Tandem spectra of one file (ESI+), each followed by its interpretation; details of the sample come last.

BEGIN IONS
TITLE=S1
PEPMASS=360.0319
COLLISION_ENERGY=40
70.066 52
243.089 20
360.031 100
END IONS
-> C11H15KNO10+; most likely C11H15NO10 as [M+K]+. No structure assigned. Likely class: Carboxylic acids and derivatives. Another ion of the same compound would help confirm this. Estimated probability 0.84. Elutes at 1.0 min.
Assigned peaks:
- 360.031 C11H15KNO10+ (precursor)
- 70.066 C4H8N+

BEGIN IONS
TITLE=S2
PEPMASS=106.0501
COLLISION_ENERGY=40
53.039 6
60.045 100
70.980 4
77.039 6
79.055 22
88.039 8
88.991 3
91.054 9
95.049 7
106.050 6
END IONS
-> [M+H]+ of C3H7NO3, probably SERINE, NC(CO)C(=O)O. Likely class: Carboxylic acids and derivatives. This scan alone may not settle the call. Estimated probability 0.76. Elutes at 1.0 min.
Ranked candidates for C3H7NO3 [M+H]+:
- 0.76 SERINE, NC(CO)C(=O)O
- 0.24 something else
Assigned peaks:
- 106.050 C3H8NO3+ (precursor)
- 88.039 C3H6NO2+
- 60.045 C2H6NO+

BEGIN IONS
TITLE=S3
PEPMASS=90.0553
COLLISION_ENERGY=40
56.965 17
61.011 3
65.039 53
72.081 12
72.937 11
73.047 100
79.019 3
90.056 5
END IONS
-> Reads as siloxane background ion. Estimated probability 0.95. Elutes at 1.0 min.

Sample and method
Species: Homo sapiens
Instrument: Thermo Q Exactive HF-X Orbitrap
Genotype: ESRP1 knockdown (shRNA)
Strain: SNU-668 Erastin-resistant
Method: positive ion mode
Material: gastric cancer cells
Sample: treatment: Knockout; chromatography: Reversed phase; ACQUITY UPLC HSS T3 (100 x 2.1 mm, 1.8 µm)
Data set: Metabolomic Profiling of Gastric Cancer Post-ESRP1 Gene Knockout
